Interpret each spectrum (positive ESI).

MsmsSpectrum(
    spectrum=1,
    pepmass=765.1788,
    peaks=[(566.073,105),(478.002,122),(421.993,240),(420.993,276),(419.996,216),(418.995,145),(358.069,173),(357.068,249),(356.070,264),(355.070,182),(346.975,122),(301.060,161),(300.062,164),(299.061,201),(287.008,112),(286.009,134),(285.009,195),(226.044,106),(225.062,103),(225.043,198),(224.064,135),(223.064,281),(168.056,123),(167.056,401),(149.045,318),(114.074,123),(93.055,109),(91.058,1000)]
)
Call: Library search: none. Formula: undetermined. Fragments with one fitting formula: 168.056 C10H6N3+, 149.045 C5H9O5+, 93.055 C3H9O3+. RT = 12.0 min

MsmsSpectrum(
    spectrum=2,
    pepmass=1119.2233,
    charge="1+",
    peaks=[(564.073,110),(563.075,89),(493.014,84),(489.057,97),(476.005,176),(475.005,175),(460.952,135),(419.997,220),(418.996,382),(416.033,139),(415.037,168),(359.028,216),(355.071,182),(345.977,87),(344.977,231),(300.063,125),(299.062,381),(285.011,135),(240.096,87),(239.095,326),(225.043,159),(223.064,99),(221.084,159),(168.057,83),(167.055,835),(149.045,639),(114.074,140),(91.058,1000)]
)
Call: Likely siloxane background ion. (p = 0.95). RT = 11.5 min

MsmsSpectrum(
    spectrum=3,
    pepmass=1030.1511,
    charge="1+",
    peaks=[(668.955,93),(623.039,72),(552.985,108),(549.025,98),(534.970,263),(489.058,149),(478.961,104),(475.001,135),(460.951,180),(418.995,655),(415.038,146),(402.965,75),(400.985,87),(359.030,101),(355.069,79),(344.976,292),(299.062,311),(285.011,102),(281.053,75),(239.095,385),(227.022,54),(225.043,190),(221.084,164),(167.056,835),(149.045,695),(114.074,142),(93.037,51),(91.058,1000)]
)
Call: Likely siloxane background ion. (p = 0.95). RT = 11.6 min

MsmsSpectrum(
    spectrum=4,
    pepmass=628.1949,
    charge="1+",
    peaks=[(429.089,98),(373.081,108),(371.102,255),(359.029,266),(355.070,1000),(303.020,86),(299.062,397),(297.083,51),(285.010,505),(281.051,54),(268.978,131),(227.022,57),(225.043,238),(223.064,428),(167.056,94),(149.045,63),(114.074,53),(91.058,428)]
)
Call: Likely siloxane background ion. (p = 0.95). RT = 11.5 min

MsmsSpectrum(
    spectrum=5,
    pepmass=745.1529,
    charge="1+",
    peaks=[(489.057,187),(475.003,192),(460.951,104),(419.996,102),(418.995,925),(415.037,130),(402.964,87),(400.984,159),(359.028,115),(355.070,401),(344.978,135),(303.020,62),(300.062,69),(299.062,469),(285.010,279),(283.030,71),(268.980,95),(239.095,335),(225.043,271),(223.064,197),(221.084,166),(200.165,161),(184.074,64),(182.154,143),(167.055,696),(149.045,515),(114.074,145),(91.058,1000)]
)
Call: Likely siloxane background ion. (p = 0.95). RT = 12.0 min

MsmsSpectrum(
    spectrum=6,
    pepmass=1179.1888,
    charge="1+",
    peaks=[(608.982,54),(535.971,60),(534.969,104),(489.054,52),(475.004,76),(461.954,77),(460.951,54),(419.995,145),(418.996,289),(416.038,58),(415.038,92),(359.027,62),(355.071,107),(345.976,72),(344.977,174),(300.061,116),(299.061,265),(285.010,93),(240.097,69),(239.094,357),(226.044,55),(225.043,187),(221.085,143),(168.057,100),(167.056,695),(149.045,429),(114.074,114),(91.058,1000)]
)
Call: Likely siloxane background ion. (p = 0.95). RT = 12.0 min

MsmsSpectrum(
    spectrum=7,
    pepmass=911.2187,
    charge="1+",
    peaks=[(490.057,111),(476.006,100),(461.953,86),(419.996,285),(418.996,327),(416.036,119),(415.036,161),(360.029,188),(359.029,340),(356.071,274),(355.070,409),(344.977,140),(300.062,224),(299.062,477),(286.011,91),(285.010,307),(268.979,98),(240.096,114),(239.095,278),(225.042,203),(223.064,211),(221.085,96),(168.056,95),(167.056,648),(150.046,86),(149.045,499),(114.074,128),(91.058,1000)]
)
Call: Likely siloxane background ion. (p = 0.95). RT = 11.6 min

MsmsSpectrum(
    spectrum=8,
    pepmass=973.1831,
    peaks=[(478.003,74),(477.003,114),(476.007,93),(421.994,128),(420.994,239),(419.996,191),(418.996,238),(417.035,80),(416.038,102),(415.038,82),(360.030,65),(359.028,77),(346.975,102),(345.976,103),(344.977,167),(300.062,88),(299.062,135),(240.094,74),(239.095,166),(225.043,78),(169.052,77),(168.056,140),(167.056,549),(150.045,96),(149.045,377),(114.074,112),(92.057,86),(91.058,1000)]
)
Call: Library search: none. Formula: undetermined. Fragments with one fitting formula: 168.056 C10H6N3+, 149.045 C5H9O5+. RT = 11.5 min

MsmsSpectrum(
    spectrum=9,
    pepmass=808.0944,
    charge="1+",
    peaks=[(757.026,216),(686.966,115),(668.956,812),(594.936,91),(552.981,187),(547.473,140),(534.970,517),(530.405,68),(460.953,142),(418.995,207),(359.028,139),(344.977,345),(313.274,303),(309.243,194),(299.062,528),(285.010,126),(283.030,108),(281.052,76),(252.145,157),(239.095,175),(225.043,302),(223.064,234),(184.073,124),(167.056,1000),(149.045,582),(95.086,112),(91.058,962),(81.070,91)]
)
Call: Likely siloxane background ion. (p = 0.95). RT = 11.8 min

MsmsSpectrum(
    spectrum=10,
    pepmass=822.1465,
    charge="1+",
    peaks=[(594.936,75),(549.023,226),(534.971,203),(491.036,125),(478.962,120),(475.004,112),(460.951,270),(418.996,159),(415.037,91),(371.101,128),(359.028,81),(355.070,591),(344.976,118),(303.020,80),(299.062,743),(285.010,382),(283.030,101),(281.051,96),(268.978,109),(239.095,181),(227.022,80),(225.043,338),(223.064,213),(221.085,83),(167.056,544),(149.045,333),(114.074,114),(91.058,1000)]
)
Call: Likely siloxane background ion. (p = 0.95). RT = 11.9 min

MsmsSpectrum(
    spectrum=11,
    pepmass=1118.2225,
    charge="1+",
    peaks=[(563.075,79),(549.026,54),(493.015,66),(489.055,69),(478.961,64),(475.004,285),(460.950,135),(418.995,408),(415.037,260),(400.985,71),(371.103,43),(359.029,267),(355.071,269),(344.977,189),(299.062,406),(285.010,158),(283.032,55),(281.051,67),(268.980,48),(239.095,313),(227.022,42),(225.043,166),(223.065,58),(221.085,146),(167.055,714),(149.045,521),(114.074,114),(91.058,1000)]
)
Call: Likely siloxane background ion. (p = 0.95). RT = 11.6 min

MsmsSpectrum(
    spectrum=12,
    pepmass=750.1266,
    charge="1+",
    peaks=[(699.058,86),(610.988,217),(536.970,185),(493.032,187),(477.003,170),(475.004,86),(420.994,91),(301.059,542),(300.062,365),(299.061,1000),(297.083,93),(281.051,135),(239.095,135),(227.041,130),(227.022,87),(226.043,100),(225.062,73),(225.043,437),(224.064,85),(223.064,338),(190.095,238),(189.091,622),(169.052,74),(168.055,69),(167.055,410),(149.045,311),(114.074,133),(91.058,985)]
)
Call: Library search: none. Formula: undetermined. Fragments with one fitting formula: 149.045 C5H9O5+. RT = 11.5 min

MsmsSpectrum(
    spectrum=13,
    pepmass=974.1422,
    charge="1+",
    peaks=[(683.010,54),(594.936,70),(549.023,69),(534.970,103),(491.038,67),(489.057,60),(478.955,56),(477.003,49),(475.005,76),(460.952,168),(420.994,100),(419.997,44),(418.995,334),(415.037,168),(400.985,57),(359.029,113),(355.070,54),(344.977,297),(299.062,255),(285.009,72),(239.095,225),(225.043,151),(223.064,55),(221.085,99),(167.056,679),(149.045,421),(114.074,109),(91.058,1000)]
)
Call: Likely siloxane background ion. (p = 0.95). RT = 11.5 min

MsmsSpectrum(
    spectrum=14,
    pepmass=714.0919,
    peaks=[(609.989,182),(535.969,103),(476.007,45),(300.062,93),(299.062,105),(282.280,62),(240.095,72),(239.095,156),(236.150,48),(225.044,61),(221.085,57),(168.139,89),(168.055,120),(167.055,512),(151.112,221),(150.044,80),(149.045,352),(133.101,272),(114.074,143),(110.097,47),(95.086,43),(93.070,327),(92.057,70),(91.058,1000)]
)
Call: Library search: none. Formula: undetermined. Fragments with one fitting formula: 168.139 C10H18NO+, 151.112 C10H15O+, 149.045 C5H9O5+, 133.101 C10H13+, 93.070 C7H9+. RT = 11.8 min

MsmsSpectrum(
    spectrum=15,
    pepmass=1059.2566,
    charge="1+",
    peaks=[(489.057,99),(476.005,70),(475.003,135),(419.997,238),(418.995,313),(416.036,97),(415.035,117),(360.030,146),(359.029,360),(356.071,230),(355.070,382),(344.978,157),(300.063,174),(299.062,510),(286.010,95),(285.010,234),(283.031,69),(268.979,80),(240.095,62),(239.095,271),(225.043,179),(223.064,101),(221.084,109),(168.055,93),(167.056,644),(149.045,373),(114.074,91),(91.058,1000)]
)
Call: Likely siloxane background ion. (p = 0.95). RT = 11.6 min

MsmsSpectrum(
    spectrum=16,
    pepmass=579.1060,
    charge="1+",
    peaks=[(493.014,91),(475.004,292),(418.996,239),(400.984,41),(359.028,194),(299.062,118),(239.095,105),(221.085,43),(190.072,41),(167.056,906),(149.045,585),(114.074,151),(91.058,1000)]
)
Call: Likely siloxane background ion. (p = 0.95). RT = 11.9 min

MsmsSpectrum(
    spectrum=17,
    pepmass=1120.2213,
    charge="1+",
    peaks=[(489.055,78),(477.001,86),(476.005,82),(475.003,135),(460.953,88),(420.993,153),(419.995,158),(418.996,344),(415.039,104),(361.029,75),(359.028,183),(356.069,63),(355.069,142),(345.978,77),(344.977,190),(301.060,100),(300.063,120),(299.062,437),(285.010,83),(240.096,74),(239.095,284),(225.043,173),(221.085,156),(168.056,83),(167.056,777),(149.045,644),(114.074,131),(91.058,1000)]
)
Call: Likely siloxane background ion. (p = 0.95). RT = 11.6 min

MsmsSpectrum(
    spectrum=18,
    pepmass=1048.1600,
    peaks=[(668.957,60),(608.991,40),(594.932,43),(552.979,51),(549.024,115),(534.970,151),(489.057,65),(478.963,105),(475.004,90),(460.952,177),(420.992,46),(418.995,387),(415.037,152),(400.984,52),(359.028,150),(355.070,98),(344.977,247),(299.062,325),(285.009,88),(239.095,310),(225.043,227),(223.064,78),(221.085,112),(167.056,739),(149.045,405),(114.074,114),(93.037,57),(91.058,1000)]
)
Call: Likely siloxane background ion. (p = 0.95). RT = 11.8 min

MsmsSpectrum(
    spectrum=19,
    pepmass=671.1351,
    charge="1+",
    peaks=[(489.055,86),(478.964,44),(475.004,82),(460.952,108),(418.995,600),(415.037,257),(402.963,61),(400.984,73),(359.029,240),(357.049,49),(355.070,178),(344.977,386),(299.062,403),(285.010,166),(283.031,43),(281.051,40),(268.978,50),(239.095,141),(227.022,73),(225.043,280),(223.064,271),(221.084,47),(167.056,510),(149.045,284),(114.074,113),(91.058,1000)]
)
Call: Likely siloxane background ion. (p = 0.95). RT = 11.5 min

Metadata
Source given for the study: environmental samples
Mass spectrometer: Q Exactive
Preparation in this study: Seawater dissolved organic matter extracted on PPL solid-phase cartridges; analysed by LC-MS/MS on a Q Exactive.
Setting: coastal survey (SMART)
Material: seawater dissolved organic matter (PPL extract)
Extract: PPL solid phase extraction
Study: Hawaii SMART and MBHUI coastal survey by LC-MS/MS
